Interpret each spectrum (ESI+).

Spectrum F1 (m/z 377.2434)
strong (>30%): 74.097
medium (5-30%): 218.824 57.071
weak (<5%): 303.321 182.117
Tentative composition C21H33N2O4+. This scan alone may not settle the call. Confidence 0.69. It comes off at 4.3 min.

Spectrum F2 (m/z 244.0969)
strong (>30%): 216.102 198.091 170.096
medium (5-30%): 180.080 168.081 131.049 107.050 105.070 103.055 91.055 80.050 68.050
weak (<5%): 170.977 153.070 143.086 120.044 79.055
Likely 2-(2-formylpyrrol-1-yl)-3-phenylpropanoic acid, O=Cc1cccn1C(Cc1ccccc1)C(=O)O (C14H13NO3, [M+H]+). Confidence 0.71. It comes off at 3.9 min.
Possible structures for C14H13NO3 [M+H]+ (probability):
2-(2-formylpyrrol-1-yl)-3-phenylpropanoic acid, O=Cc1cccn1C(Cc1ccccc1)C(=O)O: 71%
O=C(O)C1=CCC2C(Cc3ccccc3)C(=O)N12: 4%
none of these: 25%

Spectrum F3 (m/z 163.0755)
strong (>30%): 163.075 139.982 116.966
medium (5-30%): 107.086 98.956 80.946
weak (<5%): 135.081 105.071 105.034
The ion is C10H11O2+. This ion alone may not settle the call. Much of the strong signal is not assigned to this ion. It comes off at 3.8 min.

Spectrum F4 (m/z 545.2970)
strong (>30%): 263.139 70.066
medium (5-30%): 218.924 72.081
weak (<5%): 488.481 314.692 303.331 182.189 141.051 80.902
C28H41N4O7+; most likely C28H40N4O7 as [M+H]+. No structure assigned. Confidence 0.85. It comes off at 4.3 min.

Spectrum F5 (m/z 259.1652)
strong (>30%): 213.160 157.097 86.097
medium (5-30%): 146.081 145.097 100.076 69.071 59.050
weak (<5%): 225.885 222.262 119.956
[M+H]+ of C12H22N2O4; a weak lead is CC(C)CC(=NO)C(=O)NC(CC(C)C)C(=O)O or something close to it. Class: Carboxylic acids and derivatives. Confidence 0.59. It comes off at 4.1 min.
Possible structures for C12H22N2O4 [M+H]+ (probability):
CC(C)CC(=NO)C(=O)NC(CC(C)C)C(=O)O: 59%
CCC(C)C(NC(=O)C(CC(C)C)=NO)C(=O)O (in silico): 4%
none of these: 37%

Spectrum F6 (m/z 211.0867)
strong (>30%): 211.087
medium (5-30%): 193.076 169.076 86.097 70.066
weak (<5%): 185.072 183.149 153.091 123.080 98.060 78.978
The ion is C13H11N2O+. It comes off at 4.0 min.

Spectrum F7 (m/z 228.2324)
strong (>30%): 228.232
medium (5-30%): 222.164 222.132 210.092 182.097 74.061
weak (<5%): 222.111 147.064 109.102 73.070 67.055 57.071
The ion is C14H30NO+. This scan alone may not settle the call. It comes off at 3.9 min.

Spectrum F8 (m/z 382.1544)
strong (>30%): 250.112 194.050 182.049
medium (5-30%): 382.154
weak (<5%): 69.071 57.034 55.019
Likely CSc1nc(NCC=C(C)C)c2ncn(C3OC(CO)C(O)C3O)c2n1 (C16H23N5O4S, [M+H]+). Class: Purine nucleosides. Confidence 0.78. It comes off at 3.9 min.
Possible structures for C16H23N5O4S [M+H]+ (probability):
CSc1nc(NCC=C(C)C)c2ncn(C3OC(CO)C(O)C3O)c2n1: 78%
none of these: 22%

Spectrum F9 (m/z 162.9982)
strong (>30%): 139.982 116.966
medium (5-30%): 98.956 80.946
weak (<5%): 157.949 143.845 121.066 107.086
Likely inorganic or metal-containing ion. Confidence 0.80. It comes off at 4.2 min.

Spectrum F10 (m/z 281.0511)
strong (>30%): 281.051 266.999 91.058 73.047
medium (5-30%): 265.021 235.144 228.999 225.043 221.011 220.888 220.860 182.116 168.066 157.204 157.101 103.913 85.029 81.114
Likely siloxane background ion. Confidence 0.95. It comes off at 3.9 min.

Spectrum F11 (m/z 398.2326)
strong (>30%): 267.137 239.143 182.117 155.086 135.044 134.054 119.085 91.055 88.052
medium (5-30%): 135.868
Tentative composition C24H32NO4+. Confidence 0.68. It comes off at 4.1 min.
Possible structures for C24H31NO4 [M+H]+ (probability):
O=C(C=CC=CCCCCCC1OC1c1ccc2c(c1)OCO2)N1CCCCC1 (in silico): 7%
Aspochalasin A, CC1=CC2C=C(C)C(C)C3C(CC(C)C)N=C(O)C23C(=O)C=CC(=O)C(=O)CC1: 3%
none of these: 90%

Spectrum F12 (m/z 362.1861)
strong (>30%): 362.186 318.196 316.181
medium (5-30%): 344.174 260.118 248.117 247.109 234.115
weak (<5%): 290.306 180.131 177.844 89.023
C22H24N3O2+; most likely C22H23N3O2 as [M+H]+. No structure assigned. Class: Carboxylic acids and derivatives. Confidence 0.86. It comes off at 4.1 min.
Possible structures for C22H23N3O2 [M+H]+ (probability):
CC(C)CC(Nc1cnc(-c2ccccc2)c(-c2ccccc2)n1)C(=O)O (in silico): 14%
2-[[6-(4-phenylphenyl)pyrimidin-4-yl]amino]hexanoic acid, CCCCC(Nc1cc(-c2ccc(-c3ccccc3)cc2)ncn1)C(=O)O: 4%
none of these: 82%

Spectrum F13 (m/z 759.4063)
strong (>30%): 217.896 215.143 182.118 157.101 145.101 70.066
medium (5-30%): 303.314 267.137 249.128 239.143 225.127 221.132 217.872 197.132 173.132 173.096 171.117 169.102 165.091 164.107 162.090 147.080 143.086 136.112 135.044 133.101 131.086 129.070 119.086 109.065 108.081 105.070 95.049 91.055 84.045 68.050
Low-mass fragments fit 164.107 C10H14NO+, 157.101 C12H13+, 145.101 C11H13+, 136.112 C9H14N+, 133.101 C10H13+, 119.086 C9H11+, 70.066 C4H8N+, 68.050 C4H6N+. Often a marker: 70.066 (proline immonium); isomers are possible. It comes off at 4.0 min.

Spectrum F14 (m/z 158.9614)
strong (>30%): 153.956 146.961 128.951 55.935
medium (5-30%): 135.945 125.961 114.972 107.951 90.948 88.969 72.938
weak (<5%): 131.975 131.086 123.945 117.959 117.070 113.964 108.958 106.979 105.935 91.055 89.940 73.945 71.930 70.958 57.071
Likely inorganic or metal-containing ion. Confidence 0.80. It comes off at 4.1 min.

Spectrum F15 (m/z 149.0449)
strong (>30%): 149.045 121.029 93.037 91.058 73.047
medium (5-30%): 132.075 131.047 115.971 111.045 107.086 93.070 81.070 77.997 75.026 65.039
Low-mass fragments fit 111.045 C6H7O2+. It comes off at 4.1 min.

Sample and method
Listed for the study as a whole: Botrytis cinerea, Bacillus subtilis
Instrument: Q Exactive HF
Method: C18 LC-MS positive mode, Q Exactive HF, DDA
Project: Botrytis-Bacillus - Interaction
Tags: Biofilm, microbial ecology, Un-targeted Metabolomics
